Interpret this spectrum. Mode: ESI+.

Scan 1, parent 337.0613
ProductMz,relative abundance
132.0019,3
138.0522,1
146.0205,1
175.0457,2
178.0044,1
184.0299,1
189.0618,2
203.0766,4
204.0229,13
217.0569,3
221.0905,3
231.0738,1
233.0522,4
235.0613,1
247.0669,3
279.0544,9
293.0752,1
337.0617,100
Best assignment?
Best ion formula, uncertain: C10H9N8O6+. A better scan would help confirm this. RT 0.3 min.
Fragment ions: 231.0738 C8H7N8O+ | 247.0669 C8H7N8O2+ (C2H2O4 lost) | 279.0544 C8H7N8O4+ (C2H2O2 lost) | 293.0752 C9H9N8O4+ (CO2 lost) | 337.0617 C10H9N8O6+ (precursor)
Chance of each structure for C5H4N4O3 [2M+H]+: Uric acid, O=c1[nH]c(=O)c2[nH]c(O)nc2[nH]1: 30% | something else: 70%

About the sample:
Organism: Homo sapiens
Acquired on: maXis
Project: DrugMetabolism
Tags: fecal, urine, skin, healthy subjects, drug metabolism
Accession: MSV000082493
